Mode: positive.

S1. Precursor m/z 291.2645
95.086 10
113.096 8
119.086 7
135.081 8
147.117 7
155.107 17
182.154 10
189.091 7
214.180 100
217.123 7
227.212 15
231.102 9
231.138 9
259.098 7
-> Low-mass fragments fit 113.096 C7H13O+. Candidate ion formulas, none certain: C15H35N2O3+ 0.11. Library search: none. It comes off at 7.5 min.

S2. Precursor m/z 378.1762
81.070 13 C6H9+
91.054 5 C7H7+
93.034 25 C6H5O+
94.041 10
95.049 16 C6H7O+
107.049 6 C7H7O+
109.065 100 C7H9O+
121.029 21 C7H5O2+
139.039 9 C7H7O3+
153.055 42 C8H9O3+
185.081 33 C9H13O4+ loss of C7H15NO5
361.165 5
-> Ion C16H28NO9+, likely [M+NH4]+ of C16H24O9; structure open. It comes off at 7.7 min.

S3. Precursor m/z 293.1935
107.085 2 C8H11+ loss of C10H18OS
111.117 13 C8H15+ loss of C10H14OS
139.021 45 C7H7OS+ loss of C11H22
159.081 3 C11H11O+ loss of C7H18S
173.096 4 C12H13O+ loss of C6H16S
181.068 11 C10H13OS+ loss of C8H16
195.084 33 C11H15OS+ loss of C7H14
201.090 2
215.107 3
223.115 5 C13H19OS+ loss of C5H10
233.118 4
261.112 3
275.166 3
293.195 100 C18H29OS+ (precursor)
-> Best ion formula, uncertain: C18H29OS+. This scan alone may not settle the call. It comes off at 7.2 min.

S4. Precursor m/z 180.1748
81.070 7 C6H9+ loss of C6H13N
84.081 5 C5H10N+ loss of C7H12
93.070 7 C7H9+ loss of C5H13N
95.086 6 C7H11+ loss of C5H11N
107.086 8 C8H11+ loss of C4H11N
110.097 5 C7H12N+ loss of C5H10
112.051 9
120.081 11
121.101 7 C9H13+ loss of C3H9N
124.112 8 C8H14N+ loss of C4H8
134.105 5
152.115 8
163.148 7 C12H19+ loss of NH3
180.175 100 C12H22N+ (precursor)
-> Ion formula C12H22N+; adduct and structure open. It comes off at 7.2 min.

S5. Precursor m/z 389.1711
119.085 5 C9H11+
161.097 5 C11H13O+
200.094 5
227.119 16
241.098 6 C14H13N2O2+ loss of C6H12O4
255.113 81 C15H15N2O2+ loss of C5H10O4
283.108 45 C16H15N2O3+ loss of C4H10O3
287.139 100 C16H19N2O3+ loss of C4H6O3
297.122 6
315.134 24 C17H19N2O4+ loss of C3H6O2
329.149 41 C18H21N2O4+ loss of C2H4O2
357.142 17
361.176 37 C19H25N2O5+ loss of CO
371.185 7
-> Ion C20H25N2O6+, likely [M+H]+ of C20H24N2O6; structure open. It comes off at 7.6 min.

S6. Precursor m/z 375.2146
93.070 3 C7H9+
107.085 4 C8H11+
119.085 4 C9H11+
123.080 4 C8H11O+
133.101 4 C10H13+
135.081 4 C9H11O+
171.117 4 C13H15+
227.107 4
255.138 4 C17H19O2+ loss of C3H13NaO3
311.165 4
315.161 4
317.093 9
357.208 5
375.215 100 C20H32NaO5+ (precursor)
-> Best ion formula, uncertain: C20H32NaO5+. It comes off at 7.5 min.

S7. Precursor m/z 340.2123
185.097 30 C13H13O+ loss of C5H17NO4
203.107 21
213.091 18
231.102 100
235.133 17 C14H19O3+ loss of C4H11NO2
245.118 31 C15H17O3+ loss of C3H13NO2
263.128 49 C15H19O4+ loss of C3H11NO
277.144 27 C16H21O4+ loss of C2H9NO
291.123 42
295.155 24 C16H23O5+ loss of C2H7N
305.138 37
305.175 33 C18H25O4+ loss of H2O + NH3
323.149 34
323.186 21 C18H27O5+ loss of NH3
-> Ion C18H30NO5+, likely [M+NH4]+ of C18H26O5; structure open. It comes off at 7.5 min.

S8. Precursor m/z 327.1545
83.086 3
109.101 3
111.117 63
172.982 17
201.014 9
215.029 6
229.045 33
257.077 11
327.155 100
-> Low-mass fragments fit 111.117 C8H15+. Candidate ion formulas, none certain: C15H23N2O6+ 0.12. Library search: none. It comes off at 7.3 min.

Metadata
Source given for the study: Ocean Environmental Samples
Mass spectrometer: Q Exactive
Sample: method: Q Exactive
Dataset: 220420 EcoHABMBARI0421 EnvMetabOrbi
